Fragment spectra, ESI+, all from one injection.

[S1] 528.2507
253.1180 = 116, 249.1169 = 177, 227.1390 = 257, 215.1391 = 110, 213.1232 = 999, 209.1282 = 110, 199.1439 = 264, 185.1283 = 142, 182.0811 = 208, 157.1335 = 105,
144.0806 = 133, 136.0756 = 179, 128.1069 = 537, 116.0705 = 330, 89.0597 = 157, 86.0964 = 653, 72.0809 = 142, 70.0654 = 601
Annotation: Candidate ion formulas, none certain: C19H38N5O12+ (92% of fragment height). Fragments with one fitting formula: 157.1335 C8H17N2O+, 144.0806 C10H10N+, 136.0756 C8H10NO+, 128.1069 C7H14NO+, 116.0705 C5H10NO2+, 89.0597 C4H9O2+, 86.0964 C5H12N+, 72.0809 C4H10N+, 70.0654 C4H8N+. Commonly read as 136.0756 (tyrosine immonium), 89.0597 (polyethylene glycol unit), 86.0964 (leucine or isoleucine immonium), though other structures fit. It comes off at 162 s.

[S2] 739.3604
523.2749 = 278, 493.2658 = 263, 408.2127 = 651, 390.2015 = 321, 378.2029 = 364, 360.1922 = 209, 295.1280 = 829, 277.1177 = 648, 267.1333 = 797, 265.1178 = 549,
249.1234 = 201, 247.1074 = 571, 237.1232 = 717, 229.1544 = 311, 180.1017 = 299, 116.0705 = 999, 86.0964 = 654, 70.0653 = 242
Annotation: Candidate ion formulas, none certain: C31H55N4O16+ (100% of fragment height). Fragments with one fitting formula: 116.0705 C5H10NO2+, 86.0964 C5H12N+, 70.0653 C4H8N+. Commonly read as 86.0964 (leucine or isoleucine immonium), 70.0653 (proline immonium), though other structures fit. It comes off at 165 s.

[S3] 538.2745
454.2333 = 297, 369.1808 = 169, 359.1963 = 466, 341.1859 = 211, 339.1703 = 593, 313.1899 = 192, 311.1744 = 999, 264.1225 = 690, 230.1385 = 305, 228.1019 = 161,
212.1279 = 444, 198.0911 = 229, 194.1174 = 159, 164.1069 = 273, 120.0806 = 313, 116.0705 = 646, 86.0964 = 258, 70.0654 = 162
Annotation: C26H40N3O9+; most likely C26H39N3O9 as [M+H]+. No structure assigned. Confidence 0.75. It comes off at 166 s.
Assigned peaks: m/z 454.2333 C25H32N3O5+ loss of CH8O4; m/z 359.1963 C20H27N2O4+; m/z 341.1859 C20H25N2O3+; m/z 313.1899 C19H25N2O2+; m/z 311.1744 C19H23N2O2+; m/z 264.1225 C14H18NO4+; m/z 230.1385 C11H20NO4+; m/z 228.1019 C14H14NO2+; m/z 212.1279 C11H18NO3+; m/z 198.0911 C13H12NO+; m/z 194.1174 C11H16NO2+; m/z 164.1069 C10H14NO+; m/z 120.0806 C8H10N+; m/z 116.0705 C5H10NO2+; m/z 86.0964 C5H12N+; m/z 70.0654 C4H8N+
Structure candidates for C26H39N3O9 [M+H]+, most likely first: CC(C)CC(NCC(=O)C(O)C(O)C(O)CO)C(=O)NC(Cc1ccccc1)C(=O)N1CCCC1C(=O)O (in silico) 10%; other 90%

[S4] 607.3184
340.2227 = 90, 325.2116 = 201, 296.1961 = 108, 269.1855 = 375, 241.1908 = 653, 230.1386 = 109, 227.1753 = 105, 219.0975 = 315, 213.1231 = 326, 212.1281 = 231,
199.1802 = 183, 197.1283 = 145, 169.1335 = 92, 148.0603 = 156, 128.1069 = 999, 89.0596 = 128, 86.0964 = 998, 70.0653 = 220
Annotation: Candidate ion formulas, none certain: C26H47N4O12+ (100% of fragment height). Fragments with one fitting formula: 169.1335 C9H17N2O+, 148.0603 C5H10NO4+, 128.1069 C7H14NO+, 89.0596 C4H9O2+, 86.0964 C5H12N+, 70.0653 C4H8N+. Commonly read as 86.0964 (leucine or isoleucine immonium), 70.0653 (proline immonium), though other structures fit. It comes off at 168 s.

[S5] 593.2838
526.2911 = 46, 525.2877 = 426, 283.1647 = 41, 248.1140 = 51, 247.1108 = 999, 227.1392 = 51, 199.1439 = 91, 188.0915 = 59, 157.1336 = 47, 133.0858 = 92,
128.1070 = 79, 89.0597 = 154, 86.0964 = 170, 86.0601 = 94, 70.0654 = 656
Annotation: Fragments with one fitting formula: 128.1070 C7H14NO+, 89.0597 C4H9O2+, 86.0964 C5H12N+, 86.0601 C4H8NO+, 70.0654 C4H8N+. Commonly read as 89.0597 (polyethylene glycol unit), 86.0964 (leucine or isoleucine immonium), 70.0654 (proline immonium), though other structures fit. It comes off at 169 s.

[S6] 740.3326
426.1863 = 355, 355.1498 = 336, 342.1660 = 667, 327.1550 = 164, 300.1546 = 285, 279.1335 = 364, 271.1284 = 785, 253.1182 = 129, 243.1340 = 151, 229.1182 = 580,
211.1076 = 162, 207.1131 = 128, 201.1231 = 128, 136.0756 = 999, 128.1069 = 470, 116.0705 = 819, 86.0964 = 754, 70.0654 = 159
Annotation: Candidate ion formulas, none certain: C45H46N3O7+ (100% of fragment height). Fragments with one fitting formula: 136.0756 C8H10NO+, 128.1069 C7H14NO+, 116.0705 C5H10NO2+, 86.0964 C5H12N+, 70.0654 C4H8N+. Commonly read as 136.0756 (tyrosine immonium), 86.0964 (leucine or isoleucine immonium), 70.0654 (proline immonium), though other structures fit. It comes off at 172 s.

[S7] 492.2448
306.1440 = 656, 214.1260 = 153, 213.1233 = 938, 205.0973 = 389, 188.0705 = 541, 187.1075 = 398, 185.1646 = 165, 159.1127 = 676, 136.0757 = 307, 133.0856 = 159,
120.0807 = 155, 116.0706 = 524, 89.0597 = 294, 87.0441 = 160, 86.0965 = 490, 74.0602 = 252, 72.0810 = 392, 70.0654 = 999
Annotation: C23H34N5O7+; most likely C23H33N5O7 as [M+H]+. No structure assigned. Confidence 0.76. It comes off at 174 s.
Assigned peaks: m/z 306.1440 C15H20N3O4+; m/z 213.1233 C10H17N2O3+; m/z 205.0973 C11H13N2O2+; m/z 188.0705 C11H10NO2+; m/z 187.1075 C8H15N2O3+; m/z 185.1646 C10H21N2O+; m/z 159.1127 C7H15N2O2+; m/z 136.0757 C8H10NO+; m/z 120.0807 C8H10N+; m/z 116.0706 C5H10NO2+; m/z 89.0597 C4H9O2+; m/z 87.0441 C4H7O2+; m/z 86.0965 C5H12N+; m/z 74.0602 C3H8NO+; m/z 72.0810 C4H10N+; m/z 70.0654 C4H8N+
Structure candidates for C23H33N5O7 [M+H]+, most likely first: CC(C)C(NC(=O)C(N)CO)C(=O)NC(C(=O)NC(Cc1c[nH]c2ccccc12)C(=O)O)C(C)O (in silico) 20%; other 80%

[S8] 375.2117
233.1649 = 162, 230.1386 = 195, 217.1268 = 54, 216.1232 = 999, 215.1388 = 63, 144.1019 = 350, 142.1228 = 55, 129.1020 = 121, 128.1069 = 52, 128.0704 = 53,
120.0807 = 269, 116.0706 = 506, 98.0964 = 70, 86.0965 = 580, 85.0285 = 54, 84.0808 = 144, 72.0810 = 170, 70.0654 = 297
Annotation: C17H31N2O7+; most likely C17H30N2O7 as [M+H]+. No structure assigned. Confidence 0.81. It comes off at 177 s.
Assigned peaks: m/z 233.1649 C14H21N2O+; m/z 230.1386 C11H20NO4+; m/z 216.1232 C10H18NO4+; m/z 215.1388 C10H19N2O3+; m/z 144.1019 C7H14NO2+; m/z 142.1228 C8H16NO+; m/z 129.1020 C6H13N2O+; m/z 128.1069 C7H14NO+; m/z 128.0704 C6H10NO2+; m/z 120.0807 C8H10N+; m/z 116.0706 C5H10NO2+; m/z 98.0964 C6H12N+; m/z 86.0965 C5H12N+; m/z 85.0285 C4H5O2+; m/z 84.0808 C5H10N+; m/z 72.0810 C4H10N+; m/z 70.0654 C4H8N+

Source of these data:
Species: Homo sapiens
Instrument: Q Exactive
Study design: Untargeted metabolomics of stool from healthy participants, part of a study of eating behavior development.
Method: C18 RP-UHPLC, Q Exactive, positive mode
Clinical group: healthy
Material: stool
Extract: ethanol-water (9:1)
Data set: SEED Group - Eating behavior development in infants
Tags: Metabolomics
MassIVE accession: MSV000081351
